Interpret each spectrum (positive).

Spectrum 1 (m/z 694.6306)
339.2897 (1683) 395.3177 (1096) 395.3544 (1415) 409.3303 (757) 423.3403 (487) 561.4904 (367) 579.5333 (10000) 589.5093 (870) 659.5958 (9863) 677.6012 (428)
Tentative composition C43H84NO5+. RT = 532 s.
Peak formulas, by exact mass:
339.2897 C21H39O3+
395.3177 C24H43O4+
395.3544 C25H47O3+
409.3303 C25H45O4+
579.5333 C37H71O4+
659.5958 C43H79O4+ (H2O + NH3 lost)

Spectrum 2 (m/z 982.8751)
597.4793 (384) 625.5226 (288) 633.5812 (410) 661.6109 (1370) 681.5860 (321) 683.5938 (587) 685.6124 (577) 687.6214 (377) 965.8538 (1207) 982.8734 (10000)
Composition C63H116NO6+; not identified further. A better scan would help confirm this. RT = 658 s.
Peak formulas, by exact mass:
625.5226 C41H69O4+
633.5812 C41H77O4+
661.6109 C43H81O4+
681.5860 C45H77O4+
683.5938 C45H79O4+
685.6124 C45H81O4+
965.8538 C63H113O6+ (NH3 lost)
982.8734 C63H116NO6+ precursor

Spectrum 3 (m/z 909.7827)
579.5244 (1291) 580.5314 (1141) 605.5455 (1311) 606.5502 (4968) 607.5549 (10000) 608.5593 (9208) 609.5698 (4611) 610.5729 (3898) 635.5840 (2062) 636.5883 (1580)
Tentative composition C57H106NaO6+. A better scan would help confirm this. RT = 654 s

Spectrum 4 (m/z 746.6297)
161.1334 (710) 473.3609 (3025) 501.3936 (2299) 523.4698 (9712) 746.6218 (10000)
Small ions: 161.1334 C12H17+. Tentative formulas, best first: C46H84NO6+ (92% of fragment height). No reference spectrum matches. RT = 550 s

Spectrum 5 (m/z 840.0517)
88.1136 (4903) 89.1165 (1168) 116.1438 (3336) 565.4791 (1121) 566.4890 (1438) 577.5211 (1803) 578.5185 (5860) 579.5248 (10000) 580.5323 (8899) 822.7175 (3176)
Small ions: 116.1438 C7H18N+, 88.1136 C5H14N+. Formula: undetermined. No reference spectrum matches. RT = 581 s

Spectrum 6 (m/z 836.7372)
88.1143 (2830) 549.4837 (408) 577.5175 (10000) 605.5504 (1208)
Tentative composition C51H98NO7+. RT = 584 s.
Peak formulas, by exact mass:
577.5175 C37H69O4+
605.5504 C39H73O4+

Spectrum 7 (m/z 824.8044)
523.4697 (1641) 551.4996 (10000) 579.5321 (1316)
Tentative composition C52H106NO5+. Much of the strong signal is not assigned to this ion. RT = 707 s

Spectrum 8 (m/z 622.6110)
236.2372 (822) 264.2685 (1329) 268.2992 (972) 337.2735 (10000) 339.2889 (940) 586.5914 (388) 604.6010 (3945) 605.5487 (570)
Likely formula C40H79NO3 ([M+H]+, ion C40H80NO3+). A better scan would help confirm this. RT = 504 s.
Peak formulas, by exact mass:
236.2372 C16H30N+
264.2685 C18H34N+
268.2992 C18H38N+
337.2735 C21H37O3+
339.2889 C21H39O3+
604.6010 C40H78NO2+ (H2O lost)

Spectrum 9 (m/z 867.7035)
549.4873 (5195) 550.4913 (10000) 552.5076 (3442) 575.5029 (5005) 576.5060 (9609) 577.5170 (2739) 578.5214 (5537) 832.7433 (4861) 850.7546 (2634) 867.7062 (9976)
Tentative composition C53H96NaO7+. RT = 553 s

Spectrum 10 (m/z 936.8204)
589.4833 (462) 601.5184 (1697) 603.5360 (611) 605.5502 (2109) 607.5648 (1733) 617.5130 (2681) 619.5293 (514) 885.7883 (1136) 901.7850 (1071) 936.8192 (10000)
Tentative composition C57H110NO8+. RT = 577 s.
Peak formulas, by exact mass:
603.5360 C39H71O4+
605.5502 C39H73O4+
607.5648 C39H75O4+
619.5293 C39H71O5+
901.7850 C57H105O7+ (H2O + NH3 lost)
936.8192 C57H110NO8+ precursor

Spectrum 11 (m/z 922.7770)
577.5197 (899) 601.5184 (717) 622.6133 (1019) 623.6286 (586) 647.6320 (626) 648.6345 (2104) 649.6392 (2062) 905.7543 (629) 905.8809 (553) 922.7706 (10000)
Neutral losses: NH3 to 905.7543. Formula: undetermined. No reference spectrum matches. RT = 695 s

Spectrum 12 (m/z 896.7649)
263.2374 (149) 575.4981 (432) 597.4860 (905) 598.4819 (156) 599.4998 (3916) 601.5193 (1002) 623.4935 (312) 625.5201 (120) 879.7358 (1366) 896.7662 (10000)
Composition C57H102NO6+; not identified further. RT = 688 s

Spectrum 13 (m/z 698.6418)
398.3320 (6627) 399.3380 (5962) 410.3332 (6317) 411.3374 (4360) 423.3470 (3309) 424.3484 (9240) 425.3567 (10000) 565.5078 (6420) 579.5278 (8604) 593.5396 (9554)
Tentative composition C44H85NNaO3+. Another ion of the same compound would help confirm this. RT = 537 s

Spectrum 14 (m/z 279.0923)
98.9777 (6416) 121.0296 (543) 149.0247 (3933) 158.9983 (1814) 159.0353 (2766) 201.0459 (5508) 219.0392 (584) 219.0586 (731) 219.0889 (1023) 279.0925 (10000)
Composition C18H16OP+; not identified further. RT = 703 s

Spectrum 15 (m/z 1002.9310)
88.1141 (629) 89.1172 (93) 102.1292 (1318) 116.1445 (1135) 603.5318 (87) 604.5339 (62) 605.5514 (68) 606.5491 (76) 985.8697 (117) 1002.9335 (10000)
Small ions: 116.1445 C7H18N+, 102.1292 C6H16N+. Formula: undetermined. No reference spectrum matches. RT = 653 s

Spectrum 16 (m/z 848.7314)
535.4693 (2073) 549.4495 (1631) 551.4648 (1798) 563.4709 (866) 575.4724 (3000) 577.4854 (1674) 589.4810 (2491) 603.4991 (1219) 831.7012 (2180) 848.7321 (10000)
Likely formula C52H94O7 ([M+NH4]+, ion C52H98NO7+). RT = 540 s.
Peak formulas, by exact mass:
535.4693 C34H63O4+
549.4495 C34H61O5+
551.4648 C34H63O5+
563.4709 C35H63O5+
575.4724 C36H63O5+
577.4854 C36H65O5+
589.4810 C37H65O5+
603.4991 C38H67O5+
848.7321 C52H98NO7+ precursor

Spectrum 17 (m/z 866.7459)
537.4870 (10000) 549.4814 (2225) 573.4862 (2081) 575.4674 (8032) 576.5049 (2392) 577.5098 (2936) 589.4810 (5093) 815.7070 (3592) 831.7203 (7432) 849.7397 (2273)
Tentative composition C52H100NO8+. RT = 533 s.
Peak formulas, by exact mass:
537.4870 C34H65O4+
576.5049 C36H66NO4+

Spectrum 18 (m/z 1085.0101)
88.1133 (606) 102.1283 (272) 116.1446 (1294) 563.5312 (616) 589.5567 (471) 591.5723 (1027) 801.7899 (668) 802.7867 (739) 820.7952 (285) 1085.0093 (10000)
Small ions: 116.1446 C7H18N+, 102.1283 C6H16N+, 88.1133 C5H14N+. Formula: undetermined. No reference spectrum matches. RT = 678 s

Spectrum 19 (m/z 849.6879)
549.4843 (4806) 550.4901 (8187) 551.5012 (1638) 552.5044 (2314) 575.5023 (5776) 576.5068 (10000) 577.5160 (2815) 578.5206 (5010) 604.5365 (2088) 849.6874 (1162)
Tentative composition C53H94NaO6+. RT = 715 s.
Peak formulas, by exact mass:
549.4843 C33H66NaO4+
849.6874 C53H94NaO6+ precursor

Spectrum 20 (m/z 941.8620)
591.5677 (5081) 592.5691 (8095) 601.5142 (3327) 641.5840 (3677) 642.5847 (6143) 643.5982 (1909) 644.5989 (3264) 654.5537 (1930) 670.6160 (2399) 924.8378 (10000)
Tentative composition C61H114NO5+. What was isolated is the M+1 isotope of that ion. RT = 661 s

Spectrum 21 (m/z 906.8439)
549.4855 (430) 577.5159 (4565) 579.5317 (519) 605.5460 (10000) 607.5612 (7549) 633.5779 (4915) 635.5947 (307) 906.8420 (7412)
Tentative composition C57H110NO6+. What was isolated is the M+2 isotope of that ion. RT = 660 s

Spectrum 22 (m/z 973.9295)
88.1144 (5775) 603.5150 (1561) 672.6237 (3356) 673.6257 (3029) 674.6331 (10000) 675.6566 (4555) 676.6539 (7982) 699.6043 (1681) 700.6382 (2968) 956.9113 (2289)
Neutral losses: NH3 to 956.9113. Formula: undetermined. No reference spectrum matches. RT = 685 s

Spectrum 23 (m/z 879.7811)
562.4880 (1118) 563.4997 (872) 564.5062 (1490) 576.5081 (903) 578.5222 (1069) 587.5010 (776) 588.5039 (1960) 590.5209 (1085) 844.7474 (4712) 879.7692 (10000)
Tentative composition C54H104NO7+. What was isolated is the M+1 isotope of that ion. RT = 554 s

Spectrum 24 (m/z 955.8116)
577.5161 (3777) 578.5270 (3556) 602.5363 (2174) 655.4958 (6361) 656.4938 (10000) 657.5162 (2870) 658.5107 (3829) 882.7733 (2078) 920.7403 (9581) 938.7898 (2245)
Neutral losses: NH3 to 938.7898. Formula: undetermined. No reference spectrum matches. RT = 562 s

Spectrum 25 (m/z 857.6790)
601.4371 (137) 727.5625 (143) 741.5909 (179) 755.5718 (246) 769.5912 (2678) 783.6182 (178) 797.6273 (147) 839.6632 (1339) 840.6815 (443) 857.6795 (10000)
Tentative composition C51H94NaO8+. RT = 521 s.
Peak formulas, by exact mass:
769.5912 C46H82NaO7+ (C5H12O lost)
783.6182 C47H84NaO7+ (C4H10O lost)
797.6273 C48H86NaO7+ (C3H8O lost)
857.6795 C51H94NaO8+ precursor

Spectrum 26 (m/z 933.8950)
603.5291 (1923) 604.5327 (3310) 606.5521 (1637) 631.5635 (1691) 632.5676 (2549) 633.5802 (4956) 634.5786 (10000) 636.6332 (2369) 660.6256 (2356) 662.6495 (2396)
Tentative composition C59H117N2O5+. Another ion of the same compound would help confirm this. RT = 692 s.
Peak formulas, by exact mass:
606.5521 C38H72NO4+
633.5802 C41H77O4+
634.5786 C40H76NO4+
636.6332 C41H82NO3+
660.6256 C43H82NO3+
662.6495 C43H84NO3+

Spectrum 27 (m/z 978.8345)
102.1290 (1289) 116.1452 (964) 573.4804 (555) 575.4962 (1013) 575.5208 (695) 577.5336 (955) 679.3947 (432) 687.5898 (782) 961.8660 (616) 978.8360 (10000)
Small ions: 102.1290 C6H16N+. Formula: undetermined. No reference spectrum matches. RT = 593 s

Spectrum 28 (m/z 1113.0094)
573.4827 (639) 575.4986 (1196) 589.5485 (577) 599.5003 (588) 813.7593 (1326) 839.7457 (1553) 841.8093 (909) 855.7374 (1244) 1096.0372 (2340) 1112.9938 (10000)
Tentative composition C71H134NO7+. Another ion of the same compound would help confirm this. RT = 681 s

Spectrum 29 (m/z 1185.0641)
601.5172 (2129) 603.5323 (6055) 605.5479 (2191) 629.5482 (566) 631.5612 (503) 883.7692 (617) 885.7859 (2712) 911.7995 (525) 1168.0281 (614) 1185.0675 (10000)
Tentative composition C75H140NO8+. What was isolated is the M+2 isotope of that ion. RT = 686 s

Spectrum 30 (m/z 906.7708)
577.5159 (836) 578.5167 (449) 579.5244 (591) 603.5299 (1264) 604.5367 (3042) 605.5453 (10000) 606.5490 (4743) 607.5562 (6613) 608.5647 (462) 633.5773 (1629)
Tentative composition C53H105NNaO8+. Another ion of the same compound would help confirm this. RT = 714 s.
Peak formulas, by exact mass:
603.5299 C37H72NaO4+
605.5453 C37H74NaO4+
633.5773 C39H78NaO4+

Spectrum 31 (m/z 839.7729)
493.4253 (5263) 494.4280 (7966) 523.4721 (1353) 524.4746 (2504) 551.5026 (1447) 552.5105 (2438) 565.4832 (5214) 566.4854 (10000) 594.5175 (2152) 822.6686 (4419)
Tentative composition C51H103N2O6+. Another ion of the same compound would help confirm this. RT = 563 s

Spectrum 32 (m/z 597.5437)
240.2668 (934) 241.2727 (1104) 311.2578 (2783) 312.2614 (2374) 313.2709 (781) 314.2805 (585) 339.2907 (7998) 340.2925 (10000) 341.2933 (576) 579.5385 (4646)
Tentative composition C37H73O5+. Another ion of the same compound would help confirm this. RT = 499 s.
Peak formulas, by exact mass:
311.2578 C19H35O3+
339.2907 C21H39O3+
579.5385 C37H71O4+ (H2O lost)

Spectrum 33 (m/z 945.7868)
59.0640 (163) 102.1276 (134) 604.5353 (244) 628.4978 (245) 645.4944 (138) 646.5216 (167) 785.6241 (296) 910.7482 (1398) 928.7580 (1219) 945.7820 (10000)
Tentative composition C57H105N2O8+. Another ion of the same compound would help confirm this. RT = 534 s.
Peak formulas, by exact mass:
102.1276 C6H16N+
604.5353 C38H70NO4+
628.4978 C39H66NO5+
646.5216 C36H72NO8+
910.7482 C57H100NO7+ (H2O + NH3 lost)
928.7580 C57H102NO8+ (NH3 lost)
945.7820 C57H105N2O8+ precursor

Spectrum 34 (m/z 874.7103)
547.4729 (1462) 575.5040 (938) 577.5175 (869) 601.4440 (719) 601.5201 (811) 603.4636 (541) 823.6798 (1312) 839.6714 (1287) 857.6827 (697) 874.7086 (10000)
Tentative composition C53H96NO8+. RT = 498 s.
Peak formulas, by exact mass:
547.4729 C35H63O4+
575.5040 C37H67O4+
577.5175 C37H69O4+
601.4440 C37H61O6+
601.5201 C39H69O4+
603.4636 C37H63O6+
839.6714 C53H91O7+ (H2O + NH3 lost)
857.6827 C53H93O8+ (NH3 lost)
874.7086 C53H96NO8+ precursor

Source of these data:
Sample origin: Homo sapiens
Run details: method: positive ion mode; material: white adipose tissue; time: 7 days; dose: 1 uM
Data set: Metabolomics Workbench ST000675 - GNPS - Effects of rosiglitazone treatment on lipid composition
Keywords: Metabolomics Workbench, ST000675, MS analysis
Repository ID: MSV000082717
